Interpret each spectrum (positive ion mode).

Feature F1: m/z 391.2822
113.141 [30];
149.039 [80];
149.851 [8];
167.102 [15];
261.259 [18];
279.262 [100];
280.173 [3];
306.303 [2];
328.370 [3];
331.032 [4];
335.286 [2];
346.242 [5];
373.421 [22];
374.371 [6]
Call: Ion formula probably C24H39O4+. A better scan would help confirm this. Much of the strong signal is not assigned to this ion. Observed at 2.2 min.

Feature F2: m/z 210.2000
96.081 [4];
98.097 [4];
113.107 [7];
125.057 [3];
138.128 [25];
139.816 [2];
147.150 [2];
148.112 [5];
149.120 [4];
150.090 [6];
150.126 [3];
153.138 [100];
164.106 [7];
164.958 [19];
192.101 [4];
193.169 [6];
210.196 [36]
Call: No formula scored well. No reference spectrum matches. Observed at 2.3 min.

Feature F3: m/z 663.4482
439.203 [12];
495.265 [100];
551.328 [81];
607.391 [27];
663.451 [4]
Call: [M+H]+ of C42H63O4P, probably Tris(2,4-di-tert-butylphenyl)phosphate, CC(C)(C)c1ccc(OP(=O)(Oc2ccc(C(C)(C)C)cc2C(C)(C)C)Oc2ccc(C(C)(C)C)cc2C(C)(C)C)c(C(C)(C)C)c1. Observed at 2.2 min.
Possible structures for C42H63O4P [M+H]+ (probability): Tris(2,4-di-tert-butylphenyl)phosphate, CC(C)(C)c1ccc(OP(=O)(Oc2ccc(C(C)(C)C)cc2C(C)(C)C)Oc2ccc(C(C)(C)C)cc2C(C)(C)C)c(C(C)(C)C)c1: 0.80 | tris(3,5-ditert-butylphenyl) phosphate, CC(C)(C)c1cc(OP(=O)(Oc2cc(C(C)(C)C)cc(C(C)(C)C)c2)Oc2cc(C(C)(C)C)cc(C(C)(C)C)c2)cc(C(C)(C)C)c1: 0.04 | other: 0.16
Assigned peaks: 663.451 = C42H64O4P+ precursor | 607.391 = C38H56O4P+ | 551.328 = C34H48O4P+ | 495.265 = C30H40O4P+ | 439.203 = C26H32O4P+

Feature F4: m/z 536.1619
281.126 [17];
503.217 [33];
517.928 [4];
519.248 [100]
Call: Reads as siloxane background ion. A better scan would help confirm this. Observed at 2.2 min.

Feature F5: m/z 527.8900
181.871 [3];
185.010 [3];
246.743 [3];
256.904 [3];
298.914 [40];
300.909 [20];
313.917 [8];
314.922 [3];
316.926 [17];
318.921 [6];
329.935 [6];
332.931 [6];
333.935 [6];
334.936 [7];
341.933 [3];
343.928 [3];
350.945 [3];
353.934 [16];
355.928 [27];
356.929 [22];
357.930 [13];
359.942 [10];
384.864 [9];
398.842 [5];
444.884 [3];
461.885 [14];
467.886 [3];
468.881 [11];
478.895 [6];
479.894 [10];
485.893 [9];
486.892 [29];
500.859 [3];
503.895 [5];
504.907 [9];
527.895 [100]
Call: Reads as inorganic or metal-containing ion. Observed at 1.5 min.

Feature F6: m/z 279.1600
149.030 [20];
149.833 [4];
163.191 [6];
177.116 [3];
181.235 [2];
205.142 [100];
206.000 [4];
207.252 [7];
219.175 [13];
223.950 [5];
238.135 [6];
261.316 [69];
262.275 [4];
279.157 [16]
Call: Ion formula probably C16H23O4+. A better scan would help confirm this. Observed at 2.5 min.

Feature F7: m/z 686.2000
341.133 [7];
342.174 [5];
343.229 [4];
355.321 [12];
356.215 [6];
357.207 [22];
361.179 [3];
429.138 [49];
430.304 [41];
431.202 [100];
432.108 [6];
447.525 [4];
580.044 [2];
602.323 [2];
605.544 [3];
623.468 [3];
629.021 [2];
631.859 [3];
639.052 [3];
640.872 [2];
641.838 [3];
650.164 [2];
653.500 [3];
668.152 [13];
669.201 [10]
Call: Reads as siloxane background ion. A better scan would help confirm this. Observed at 2.0 min.

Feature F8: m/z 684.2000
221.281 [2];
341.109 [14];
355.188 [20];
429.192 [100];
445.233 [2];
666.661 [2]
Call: Reads as siloxane background ion. A better scan would help confirm this. Observed at 2.4 min.

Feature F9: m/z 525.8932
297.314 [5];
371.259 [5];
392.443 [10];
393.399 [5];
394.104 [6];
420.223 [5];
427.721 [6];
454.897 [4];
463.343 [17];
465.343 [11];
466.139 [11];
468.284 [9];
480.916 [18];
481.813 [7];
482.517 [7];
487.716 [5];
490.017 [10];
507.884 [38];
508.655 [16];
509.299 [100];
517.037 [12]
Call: Reads as inorganic or metal-containing ion. A better scan would help confirm this. Observed at 2.3 min.

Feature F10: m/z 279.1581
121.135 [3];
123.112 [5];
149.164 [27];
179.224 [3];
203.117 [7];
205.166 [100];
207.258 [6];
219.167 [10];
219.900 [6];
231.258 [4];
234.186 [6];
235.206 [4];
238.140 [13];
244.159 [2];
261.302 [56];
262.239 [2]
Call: The ion is C16H23O4+. A better scan would help confirm this. Much of the strong signal is not assigned to this ion. Observed at 1.5 min.

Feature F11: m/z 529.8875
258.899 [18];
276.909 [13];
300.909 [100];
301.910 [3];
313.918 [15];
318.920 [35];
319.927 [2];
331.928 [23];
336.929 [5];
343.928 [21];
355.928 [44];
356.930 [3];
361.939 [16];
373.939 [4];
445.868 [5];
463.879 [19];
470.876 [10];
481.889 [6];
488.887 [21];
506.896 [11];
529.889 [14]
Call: Reads as inorganic or metal-containing ion. Observed at 2.4 min.

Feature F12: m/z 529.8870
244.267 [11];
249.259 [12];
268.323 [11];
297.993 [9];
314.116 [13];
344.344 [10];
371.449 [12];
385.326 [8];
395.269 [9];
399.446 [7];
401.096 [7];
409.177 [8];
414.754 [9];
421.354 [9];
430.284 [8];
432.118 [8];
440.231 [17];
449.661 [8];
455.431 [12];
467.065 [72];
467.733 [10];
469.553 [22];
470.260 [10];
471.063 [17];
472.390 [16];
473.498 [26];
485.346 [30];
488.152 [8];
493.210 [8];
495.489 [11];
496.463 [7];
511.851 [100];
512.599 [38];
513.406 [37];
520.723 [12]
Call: Reads as inorganic or metal-containing ion. A better scan would help confirm this. Observed at 1.3 min.

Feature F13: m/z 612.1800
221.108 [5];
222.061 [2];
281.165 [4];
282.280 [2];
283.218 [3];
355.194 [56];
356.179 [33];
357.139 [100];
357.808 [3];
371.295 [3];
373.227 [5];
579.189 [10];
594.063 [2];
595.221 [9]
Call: Reads as siloxane background ion. A better scan would help confirm this. Observed at 1.4 min.

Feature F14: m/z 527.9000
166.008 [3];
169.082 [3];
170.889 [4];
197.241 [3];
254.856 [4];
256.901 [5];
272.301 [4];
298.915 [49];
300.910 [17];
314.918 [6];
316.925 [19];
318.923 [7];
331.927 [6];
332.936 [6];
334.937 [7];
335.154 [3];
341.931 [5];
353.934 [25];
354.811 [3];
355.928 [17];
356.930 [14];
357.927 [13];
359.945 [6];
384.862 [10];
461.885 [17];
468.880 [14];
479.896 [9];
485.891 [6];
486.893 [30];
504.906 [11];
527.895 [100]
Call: Reads as inorganic or metal-containing ion. Observed at 2.5 min.

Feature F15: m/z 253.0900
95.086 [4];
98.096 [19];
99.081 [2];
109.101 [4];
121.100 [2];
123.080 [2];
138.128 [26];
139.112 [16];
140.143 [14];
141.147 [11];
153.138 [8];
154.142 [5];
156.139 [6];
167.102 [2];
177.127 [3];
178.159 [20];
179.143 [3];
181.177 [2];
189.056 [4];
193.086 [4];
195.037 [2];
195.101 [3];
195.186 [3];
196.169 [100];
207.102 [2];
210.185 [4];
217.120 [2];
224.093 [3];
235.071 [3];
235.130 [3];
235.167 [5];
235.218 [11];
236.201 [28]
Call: No formula scored well. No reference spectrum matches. Observed at 2.6 min.

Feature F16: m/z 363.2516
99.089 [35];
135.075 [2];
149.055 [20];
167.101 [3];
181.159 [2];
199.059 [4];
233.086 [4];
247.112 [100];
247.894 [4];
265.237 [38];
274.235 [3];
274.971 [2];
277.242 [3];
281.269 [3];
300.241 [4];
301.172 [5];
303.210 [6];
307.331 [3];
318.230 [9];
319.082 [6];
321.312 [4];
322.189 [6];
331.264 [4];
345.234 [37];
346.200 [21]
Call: Ion formula probably C22H35O4+. A better scan would help confirm this. Much of the strong signal is not assigned to this ion. Observed at 1.7 min.

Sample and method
Source: Homo sapiens
Instrument: LTQ Orbitrap Velos
Study design: Lipidomics of primary human airway epithelial cells infected with icMERS-CoV or mock-infected, sampled over a 0-48 h time course. The study asks how the host lipid profile changes during coronavirus infection.
Sample: material: primary human airway epithelial cells; time: 0 h; treatment: mock infection; method: lipidomics LC-MS/MS positive mode, HSS T3 column, LTQ Orbitrap Velos
Dataset: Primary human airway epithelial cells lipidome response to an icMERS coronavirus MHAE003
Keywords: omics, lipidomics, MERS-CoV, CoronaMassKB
